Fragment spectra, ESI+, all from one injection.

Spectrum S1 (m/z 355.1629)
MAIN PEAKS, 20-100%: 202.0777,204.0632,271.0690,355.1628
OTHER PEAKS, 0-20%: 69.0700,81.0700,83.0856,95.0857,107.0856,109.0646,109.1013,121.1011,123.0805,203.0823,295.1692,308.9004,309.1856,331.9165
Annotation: [M+Na]+ of C18H24N2O4, probably Isoxaben, CCC(C)(CC)c1cc(NC(=O)c2c(OC)cccc2OC)on1. Class: Benzene and substituted derivatives. Eluted at 9.1 min.
Structure candidates for C18H24N2O4 [M+Na]+, most likely first: Isoxaben, CCC(C)(CC)c1cc(NC(=O)c2c(OC)cccc2OC)on1 0.72; 10-(2-cyanoprop-2-enoyloxy)decyl 2-cyanoprop-2-enoate, C=C(C#N)C(=O)OCCCCCCCCCCOC(=O)C(=C)C#N 0.03; none of these 0.25
Annotated peaks: 81.0700 C6H9+; 95.0857 C7H11+; 109.1013 C8H13+; 204.0632 C9H11NNaO3+; 271.0690 C12H12N2NaO4+ (C6H12 lost); 355.1628 precursor

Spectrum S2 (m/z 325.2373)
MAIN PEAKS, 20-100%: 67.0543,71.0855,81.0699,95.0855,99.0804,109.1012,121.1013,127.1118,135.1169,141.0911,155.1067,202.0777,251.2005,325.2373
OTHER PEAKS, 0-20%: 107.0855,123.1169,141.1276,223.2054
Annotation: Ion formula probably C19H33O4+. Eluted at 9.1 min.
Annotated peaks: 67.0543 C5H7+; 71.0855 C5H11+; 81.0699 C6H9+; 95.0855 C7H11+; 99.0804 C6H11O+; 107.0855 C8H11+; 109.1012 C8H13+; 123.1169 C9H15+; 127.1118 C8H15O+; 135.1169 C10H15+; 141.0911 C8H13O2+; 141.1276 C9H17O+; 155.1067 C9H15O2+; 223.2054 C15H27O+; 251.2005 C16H27O2+ (C3H6O2 lost); 325.2373 precursor

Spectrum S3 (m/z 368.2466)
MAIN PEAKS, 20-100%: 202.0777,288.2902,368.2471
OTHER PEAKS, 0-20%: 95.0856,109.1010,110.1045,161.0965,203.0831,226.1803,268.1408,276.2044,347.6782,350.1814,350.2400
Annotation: Ranked ion formulas (unconfirmed): C17H38NO5S+ (score 0.25, explains 52%). Neutral losses: SO3 to 288.2902. Fragments with one fitting formula: 95.0856 C7H11+. Eluted at 9.1 min.

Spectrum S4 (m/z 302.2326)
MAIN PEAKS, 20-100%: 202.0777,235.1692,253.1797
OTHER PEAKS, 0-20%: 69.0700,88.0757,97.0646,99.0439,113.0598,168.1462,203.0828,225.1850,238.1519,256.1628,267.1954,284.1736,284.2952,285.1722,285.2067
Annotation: Likely formula C16H28O4 ([M+NH4]+, ion C16H32NO4+). Eluted at 9.2 min.

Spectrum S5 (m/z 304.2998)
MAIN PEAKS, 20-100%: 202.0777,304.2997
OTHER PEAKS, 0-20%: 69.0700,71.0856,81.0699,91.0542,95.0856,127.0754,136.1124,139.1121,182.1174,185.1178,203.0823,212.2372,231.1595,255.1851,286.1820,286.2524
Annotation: Ion formula probably C21H38N+. Eluted at 9.2 min.

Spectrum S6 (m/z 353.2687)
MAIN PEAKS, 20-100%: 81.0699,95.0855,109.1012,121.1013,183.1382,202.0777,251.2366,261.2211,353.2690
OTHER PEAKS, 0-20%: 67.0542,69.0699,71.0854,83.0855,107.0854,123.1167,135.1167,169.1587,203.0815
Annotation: Ion formula C21H37O4+; adduct and structure open. Eluted at 9.2 min.
Annotated peaks: 67.0542 C5H7+; 69.0699 C5H9+; 71.0854 C5H11+; 81.0699 C6H9+; 83.0855 C6H11+; 95.0855 C7H11+; 107.0854 C8H11+; 109.1012 C8H13+; 123.1167 C9H15+; 135.1167 C10H15+; 169.1587 C11H21O+; 183.1382 C11H19O2+; 251.2366 C17H31O+; 261.2211 C18H29O+ (C3H8O3 lost); 353.2690 precursor

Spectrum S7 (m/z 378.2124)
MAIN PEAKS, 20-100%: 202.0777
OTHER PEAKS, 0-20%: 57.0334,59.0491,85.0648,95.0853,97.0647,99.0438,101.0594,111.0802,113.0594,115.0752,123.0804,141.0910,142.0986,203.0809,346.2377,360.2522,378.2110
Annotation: Ion formula probably C17H32NO8+. Eluted at 9.3 min.
Structure candidates for C17H28O8 [M+NH4]+, most likely first: C(OCC(COCC1CO1)(COCC1CO1)COCC1CO1)C1CO1 0.19; none of these 0.81
Annotated peaks: 57.0334 C3H5O+; 59.0491 C3H7O+; 85.0648 C5H9O+; 95.0853 C7H11+; 97.0647 C6H9O+; 99.0438 C5H7O2+; 101.0594 C5H9O2+; 111.0802 C7H11O+; 113.0594 C6H9O2+; 115.0752 C6H11O2+; 141.0910 C8H13O2+; 378.2110 precursor

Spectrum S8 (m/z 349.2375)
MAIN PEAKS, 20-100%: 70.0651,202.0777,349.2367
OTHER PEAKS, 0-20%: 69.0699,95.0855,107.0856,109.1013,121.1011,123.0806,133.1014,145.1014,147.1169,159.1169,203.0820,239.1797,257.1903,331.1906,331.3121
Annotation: Fragments with one fitting formula: 159.1169 C12H15+, 147.1169 C11H15+, 145.1014 C11H13+, 133.1014 C10H13+, 109.1013 C8H13+, 107.0856 C8H11+, 95.0855 C7H11+, 70.0651 C4H8N+, 69.0699 C5H9+. Commonly read as 70.0651 (proline immonium), though other structures fit. Eluted at 9.3 min.

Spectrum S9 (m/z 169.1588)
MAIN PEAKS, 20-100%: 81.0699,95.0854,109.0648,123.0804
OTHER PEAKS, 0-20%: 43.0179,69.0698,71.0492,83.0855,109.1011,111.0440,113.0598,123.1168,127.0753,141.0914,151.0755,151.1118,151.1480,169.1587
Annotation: Likely formula C11H20O ([M+H]+, ion C11H21O+). Eluted at 9.3 min.

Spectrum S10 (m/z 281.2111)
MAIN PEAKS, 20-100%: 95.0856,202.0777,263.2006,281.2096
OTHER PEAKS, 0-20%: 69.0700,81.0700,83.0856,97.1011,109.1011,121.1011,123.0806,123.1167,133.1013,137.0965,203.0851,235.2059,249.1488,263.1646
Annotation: Ion formula probably C17H29O3+. The call may need more than this one scan. Eluted at 9.3 min.
Annotated peaks: 69.0700 C5H9+; 81.0700 C6H9+; 83.0856 C6H11+; 95.0856 C7H11+; 97.1011 C7H13+; 109.1011 C8H13+; 123.1167 C9H15+; 133.1013 C10H13+; 137.0965 C9H13O+; 235.2059 C16H27O+ (CH2O2 lost); 263.2006 C17H27O2+ (H2O lost); 281.2096 precursor

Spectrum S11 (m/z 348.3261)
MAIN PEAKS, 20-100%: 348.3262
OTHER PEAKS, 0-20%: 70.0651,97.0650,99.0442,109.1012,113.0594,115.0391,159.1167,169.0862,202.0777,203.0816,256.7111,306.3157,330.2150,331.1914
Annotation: Fragments with one fitting formula: 113.0594 C6H9O2+, 109.1012 C8H13+, 97.0650 C6H9O+, 70.0651 C4H8N+. Commonly read as 70.0651 (proline immonium), though other structures fit. Eluted at 9.3 min.

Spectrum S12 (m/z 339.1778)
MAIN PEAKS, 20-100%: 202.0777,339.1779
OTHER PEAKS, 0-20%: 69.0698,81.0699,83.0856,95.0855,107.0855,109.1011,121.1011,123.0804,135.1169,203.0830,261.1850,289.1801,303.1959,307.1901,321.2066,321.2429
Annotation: Ion formula probably C16H28NaO6+. This ion alone may not settle the call. Eluted at 9.3 min.

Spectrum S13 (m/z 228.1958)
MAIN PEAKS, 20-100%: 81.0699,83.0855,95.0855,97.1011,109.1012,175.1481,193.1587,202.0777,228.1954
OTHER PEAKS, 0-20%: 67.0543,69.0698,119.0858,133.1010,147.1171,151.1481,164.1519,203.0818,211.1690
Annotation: Ion formula C13H26NO2+; adduct and structure open. Eluted at 9.3 min.
Annotated peaks: 67.0543 C5H7+; 69.0698 C5H9+; 81.0699 C6H9+; 83.0855 C6H11+; 95.0855 C7H11+; 97.1011 C7H13+; 109.1012 C8H13+; 119.0858 C9H11+; 133.1010 C10H13+ (C3H13NO2 lost); 147.1171 C11H15+ (C2H11NO2 lost); 151.1481 C11H19+ (C2H7NO2 lost); 175.1481 C13H19+ (2 H2O + NH3 lost); 193.1587 C13H21O+ (H2O + NH3 lost); 211.1690 C13H23O2+ (NH3 lost); 228.1954 precursor

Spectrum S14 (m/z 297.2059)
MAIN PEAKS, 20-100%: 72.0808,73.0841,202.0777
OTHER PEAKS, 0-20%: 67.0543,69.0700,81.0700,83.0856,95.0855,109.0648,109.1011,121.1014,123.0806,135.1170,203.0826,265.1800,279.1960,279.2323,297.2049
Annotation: Ion formula C17H29O4+; adduct and structure open. This ion alone may not settle the call. Much of the strong signal is not assigned to this ion. Eluted at 9.3 min.

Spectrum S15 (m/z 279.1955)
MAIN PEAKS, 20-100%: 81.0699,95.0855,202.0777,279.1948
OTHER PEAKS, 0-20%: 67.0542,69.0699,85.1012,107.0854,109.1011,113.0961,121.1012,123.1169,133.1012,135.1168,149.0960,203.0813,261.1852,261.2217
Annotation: Ion formula C17H27O3+; adduct and structure open. Eluted at 9.3 min.
Annotated peaks: 67.0542 C5H7+; 69.0699 C5H9+; 81.0699 C6H9+; 85.1012 C6H13+; 95.0855 C7H11+; 107.0854 C8H11+; 109.1011 C8H13+; 113.0961 C7H13O+; 123.1169 C9H15+; 133.1012 C10H13+; 135.1168 C10H15+; 149.0960 C10H13O+; 261.1852 C17H25O2+ (H2O lost); 279.1948 precursor

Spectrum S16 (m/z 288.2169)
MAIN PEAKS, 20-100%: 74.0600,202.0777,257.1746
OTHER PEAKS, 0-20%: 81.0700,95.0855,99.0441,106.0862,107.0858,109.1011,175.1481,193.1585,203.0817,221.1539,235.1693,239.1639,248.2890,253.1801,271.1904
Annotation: Ion formula C15H30NO4+; adduct and structure open. Eluted at 9.4 min.

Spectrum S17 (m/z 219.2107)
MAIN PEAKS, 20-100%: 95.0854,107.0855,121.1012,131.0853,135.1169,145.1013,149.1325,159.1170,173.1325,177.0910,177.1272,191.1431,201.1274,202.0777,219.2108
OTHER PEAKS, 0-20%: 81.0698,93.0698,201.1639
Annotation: Ion formula C16H27+; adduct and structure open. A better scan would help confirm this. Eluted at 9.4 min.

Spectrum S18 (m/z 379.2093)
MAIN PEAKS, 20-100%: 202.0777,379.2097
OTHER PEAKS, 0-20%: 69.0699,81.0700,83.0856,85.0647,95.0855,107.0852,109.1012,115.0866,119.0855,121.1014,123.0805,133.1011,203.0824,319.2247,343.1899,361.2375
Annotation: Ion formula probably C19H32NaO6+. This ion alone may not settle the call. Eluted at 9.4 min.

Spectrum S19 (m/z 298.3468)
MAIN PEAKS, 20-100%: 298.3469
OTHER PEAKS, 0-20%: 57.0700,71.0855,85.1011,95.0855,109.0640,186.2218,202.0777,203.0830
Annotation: Ion formula probably C20H44N+. Class: Organonitrogen compounds. Eluted at 9.4 min.
Annotated peaks: 57.0700 C4H9+; 71.0855 C5H11+; 85.1011 C6H13+; 186.2218 C12H28N+; 298.3469 precursor

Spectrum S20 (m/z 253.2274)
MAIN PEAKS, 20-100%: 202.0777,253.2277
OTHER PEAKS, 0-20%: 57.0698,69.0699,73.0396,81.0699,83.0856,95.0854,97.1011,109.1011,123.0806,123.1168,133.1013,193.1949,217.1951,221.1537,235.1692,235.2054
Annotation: Ion formula C15H29N2O+; adduct and structure open. This ion alone may not settle the call. Eluted at 9.4 min.
Annotated peaks: 57.0698 C4H9+; 69.0699 C5H9+; 73.0396 C2H5N2O+; 81.0699 C6H9+; 83.0856 C6H11+; 95.0854 C7H11+; 97.1011 C7H13+; 109.1011 C8H13+; 123.1168 C9H15+; 133.1013 C10H13+; 193.1949 C14H25+ (CH4N2O lost); 253.2277 precursor

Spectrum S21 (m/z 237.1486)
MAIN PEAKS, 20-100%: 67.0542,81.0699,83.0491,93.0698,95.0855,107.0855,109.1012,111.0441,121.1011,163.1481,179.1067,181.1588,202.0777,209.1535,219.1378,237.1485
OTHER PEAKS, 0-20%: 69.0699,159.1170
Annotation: Ion formula C14H21O3+; adduct and structure open. Possibly formed in the source. Eluted at 9.4 min.
Annotated peaks: 67.0542 C5H7+; 69.0699 C5H9+; 81.0699 C6H9+; 83.0491 C5H7O+; 93.0698 C7H9+; 95.0855 C7H11+; 107.0855 C8H11+; 109.1012 C8H13+; 111.0441 C6H7O2+; 159.1170 C12H15+ (C2H6O3 lost); 163.1481 C12H19+ (C2H2O3 lost); 179.1067 C11H15O2+ (C3H6O lost); 181.1588 C12H21O+ (C2O2 lost); 209.1535 C13H21O2+ (CO lost); 219.1378 C14H19O2+ (H2O lost); 237.1485 precursor

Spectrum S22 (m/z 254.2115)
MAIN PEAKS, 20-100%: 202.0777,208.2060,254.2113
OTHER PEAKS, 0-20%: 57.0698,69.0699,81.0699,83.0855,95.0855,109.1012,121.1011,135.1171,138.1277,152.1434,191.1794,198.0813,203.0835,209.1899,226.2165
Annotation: Ion formula C15H28NO2+; adduct and structure open. Eluted at 9.5 min.
Annotated peaks: 57.0698 C4H9+; 69.0699 C5H9+; 81.0699 C6H9+; 83.0855 C6H11+; 95.0855 C7H11+; 109.1012 C8H13+; 135.1171 C10H15+; 138.1277 C9H16N+; 152.1434 C10H18N+; 191.1794 C14H23+ (CH5NO2 lost); 208.2060 C14H26N+ (CH2O2 lost); 209.1899 C14H25O+ (CH3NO lost); 226.2165 C14H28NO+ (CO lost); 254.2113 precursor

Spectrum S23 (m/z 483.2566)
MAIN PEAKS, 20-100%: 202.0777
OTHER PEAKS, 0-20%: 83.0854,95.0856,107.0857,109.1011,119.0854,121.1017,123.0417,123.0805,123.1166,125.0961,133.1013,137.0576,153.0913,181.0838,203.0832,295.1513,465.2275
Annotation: Ranked ion formulas (unconfirmed): C23H40NaO9+ (score 0.29, explains 89%). Eluted at 9.5 min.

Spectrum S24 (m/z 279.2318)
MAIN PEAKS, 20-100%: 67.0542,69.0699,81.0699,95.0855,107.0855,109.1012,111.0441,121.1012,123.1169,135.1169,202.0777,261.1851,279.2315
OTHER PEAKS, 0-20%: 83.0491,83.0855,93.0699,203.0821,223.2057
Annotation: Ion formula C18H31O2+; adduct and structure open. Eluted at 9.5 min.
Annotated peaks: 67.0542 C5H7+; 69.0699 C5H9+; 81.0699 C6H9+; 83.0491 C5H7O+; 83.0855 C6H11+; 93.0699 C7H9+; 95.0855 C7H11+; 107.0855 C8H11+; 109.1012 C8H13+; 111.0441 C6H7O2+; 123.1169 C9H15+; 135.1169 C10H15+; 223.2057 C15H27O+ (C3H4O lost); 279.2315 precursor

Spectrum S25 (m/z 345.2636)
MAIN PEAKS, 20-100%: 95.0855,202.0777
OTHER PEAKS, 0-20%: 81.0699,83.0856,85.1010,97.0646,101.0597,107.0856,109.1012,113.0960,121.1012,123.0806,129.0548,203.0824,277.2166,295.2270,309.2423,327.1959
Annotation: Ion formula probably C19H37O5+. Eluted at 9.5 min.

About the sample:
Listed for the study as a whole: Synechococcus, environmental samples
Acquired on: Orbitrap Exploris 480
Preparation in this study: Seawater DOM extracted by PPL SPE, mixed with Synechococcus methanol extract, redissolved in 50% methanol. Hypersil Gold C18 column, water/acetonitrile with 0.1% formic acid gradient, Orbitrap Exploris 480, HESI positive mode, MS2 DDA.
This injection: method: Pos mode, MS2, Orbitrap Exploris 480, C18; material: DOM extract with high algal extract (45 ug)
Dataset: DOM Interlab Ring Trial LCMS - Lab 26
